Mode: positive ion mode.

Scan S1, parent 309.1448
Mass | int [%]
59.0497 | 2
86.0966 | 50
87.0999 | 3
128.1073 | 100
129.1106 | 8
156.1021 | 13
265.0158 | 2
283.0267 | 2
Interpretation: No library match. Tentative formulas, best first: C15H21N2O5+ 0.88. If right, neutral C15H20N2O5, [M+H]+. Under C15H21N2O5+: fragments: 156.1021 C8H14NO2+, 128.1073 C7H14NO+, 86.0966 C5H12N+. Eluted at 3.2 min.

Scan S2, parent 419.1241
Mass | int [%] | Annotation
73.0287 | 9 | C3H5O2+
86.0965 | 7 | 
87.0442 | 6 | C4H7O2+
89.0598 | 26 | 
120.0811 | 6 | C8H10N+
125.0963 | 5 | 
133.0864 | 15 | 
177.1125 | 6 | 
294.1365 | 21 | 
295.1400 | 8 | 
355.1088 | 5 | C22H15N2O3+ (loss of CH2O2 + H2O)
383.1030 | 43 | C23H15N2O4+ (loss of 2 H2O)
384.0621 | 5 | 
384.1066 | 10 | 
401.1135 | 100 | C23H17N2O5+ (loss of H2O)
402.0738 | 10 | 
402.1165 | 26 | 
419.1245 | 33 | precursor
Interpretation: Ion formula probably C23H19N2O6+. Confidence 0.61. Eluted at 3.3 min.

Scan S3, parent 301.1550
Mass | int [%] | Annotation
72.0811 | 35 | C4H10N+
83.0857 | 22 | C6H11+
86.0966 | 78 | C5H12N+
99.0443 | 21 | C5H7O2+
108.0809 | 21 | C7H10N+
124.0760 | 16 | C7H10NO+
126.0916 | 48 | C7H12NO+
132.1023 | 37 | C6H14NO2+
136.0761 | 19 | C8H10NO+
142.0867 | 24 | C7H12NO2+
148.0760 | 100 | C9H10NO+
150.0916 | 78 | C9H12NO+
178.0865 | 46 | C10H12NO2+
180.1021 | 20 | C10H14NO2+
223.1331 | 33 | C13H19O3+ (loss of C4H2N2)
247.1333 | 24 | C15H19O3+ (loss of C2H2N2)
265.1436 | 49 | 
275.1753 | 21 | 
Interpretation: Ion formula probably C17H21N2O3+. This ion alone may not settle the call. Confidence 0.70. Eluted at 3.3 min.

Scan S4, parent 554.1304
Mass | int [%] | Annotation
69.0703 | 6 | C5H9+
70.0655 | 10 | C4H8N+
84.0810 | 14 | C5H10N+
85.0286 | 5 | C4H5O2+
85.0887 | 8 | 
86.0966 | 7 | C5H12N+
89.0598 | 10 | 
97.0285 | 3 | 
98.0966 | 6 | C6H12N+
112.1123 | 100 | C7H14N+
113.1156 | 5 | 
133.0863 | 7 | 
229.1550 | 7 | 
245.1131 | 3 | 
269.0268 | 5 | C15H9O3S+
343.1634 | 10 | 
474.1739 | 28 | C28H28NO4S+ (loss of SO3)
475.1778 | 8 | 
Interpretation: C28H28NO7S2+; most likely C28H27NO7S2 as [M+H]+. No structure assigned. Likely class: Organooxygen compounds. Confidence 0.83. Eluted at 3.3 min.
Possible structures for C28H27NO7S2 [M+H]+ (probability): O=C(c1ccc(OCCN2CCCCC2)cc1)c1c(OS(=O)(=O)O)ccc2cc(-c3ccc(O)cc3)sc12 (in silico), p=5%; O=C(c1ccc(OCCN2CCCCC2)cc1)c1c(-c2ccc(O)cc2)sc2cc(OS(=O)(=O)O)ccc12 (in silico), p=5%; O=C(c1ccc(OCCN2CCCCC2)cc1)c1c(-c2ccc(OS(=O)(=O)O)cc2)sc2cc(O)ccc12 (in silico), p=5%; other, p=85%

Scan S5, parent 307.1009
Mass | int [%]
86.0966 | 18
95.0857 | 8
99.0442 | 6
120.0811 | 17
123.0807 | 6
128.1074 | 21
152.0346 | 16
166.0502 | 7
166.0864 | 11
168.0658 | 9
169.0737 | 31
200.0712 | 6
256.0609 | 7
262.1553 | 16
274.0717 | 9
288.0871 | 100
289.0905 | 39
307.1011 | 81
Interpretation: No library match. Formula: undetermined. By mass alone: 168.0658 C8H10NO3+, 128.1074 C7H14NO+, 123.0807 C8H11O+, 99.0442 C5H7O2+, 95.0857 C7H11+, 86.0966 C5H12N+. Often a marker: 86.0966 (leucine or isoleucine immonium); isomers are possible. Eluted at 3.3 min.

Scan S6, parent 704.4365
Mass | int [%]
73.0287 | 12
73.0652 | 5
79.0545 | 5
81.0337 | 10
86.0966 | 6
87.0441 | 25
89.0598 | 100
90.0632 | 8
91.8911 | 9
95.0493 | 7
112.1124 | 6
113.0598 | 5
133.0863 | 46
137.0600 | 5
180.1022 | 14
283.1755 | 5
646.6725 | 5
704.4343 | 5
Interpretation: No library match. Tentative formulas, best first: C39H62NO10+ 0.35. By mass alone: 133.0863 C6H13O3+, 113.0598 C6H9O2+, 112.1124 C7H14N+, 95.0493 C6H7O+, 89.0598 C4H9O2+, 87.0441 C4H7O2+, 86.0966 C5H12N+, 81.0337 C5H5O+, 73.0652 C4H9O+, 73.0287 C3H5O2+. Often a marker: 133.0863 (polyethylene glycol unit), 89.0598 (polyethylene glycol unit); isomers are possible. Eluted at 3.4 min.

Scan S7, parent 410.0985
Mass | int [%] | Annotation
72.0811 | 9 | 
86.0966 | 14 | 
107.0856 | 10 | 
125.0964 | 13 | 
213.0661 | 97 | C12H9N2O2+
214.0499 | 22 | C12H8NO3+
214.0696 | 13 | 
280.2019 | 25 | 
331.0716 | 10 | C19H11N2O4+ (loss of CH5NO3)
346.0825 | 10 | C19H12N3O4+ (loss of CH2O2 + H2O)
349.0824 | 15 | C19H13N2O5+ (loss of CH3NO2)
374.0772 | 37 | C20H12N3O5+ (loss of 2 H2O)
374.1895 | 10 | 
375.0607 | 8 | C20H11N2O6+ (loss of H2O + NH3)
392.0881 | 86 | C20H14N3O6+ (loss of H2O)
393.0700 | 32 | 
393.0952 | 14 | C20H15N3O6+•
410.0984 | 100 | precursor
Interpretation: Ion formula probably C20H16N3O7+. Confidence 0.57. Eluted at 3.5 min.

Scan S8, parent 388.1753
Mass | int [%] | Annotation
81.0700 | 4 | 
86.0966 | 5 | 
89.0598 | 5 | 
93.0700 | 3 | 
95.0856 | 4 | 
99.0442 | 4 | 
111.0805 | 3 | 
120.0810 | 6 | 
125.0964 | 4 | 
133.0862 | 4 | 
156.1022 | 3 | 
166.0863 | 5 | C9H12NO2+
183.0807 | 3 | 
183.1019 | 3 | 
206.1182 | 3 | 
227.0704 | 14 | C14H11O3+
257.0810 | 100 | C15H13O4+
258.0843 | 19 | 
Interpretation: C21H26NO6+; most likely C21H22O6 as [M+NH4]+. No structure assigned. Confidence 0.79. Eluted at 3.5 min.

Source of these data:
Source: Homo sapiens
Acquired on: Q Exactive
Study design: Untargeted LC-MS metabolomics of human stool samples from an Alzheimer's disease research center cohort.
Material: stool
Title: U19 Stanford ADRC Samples
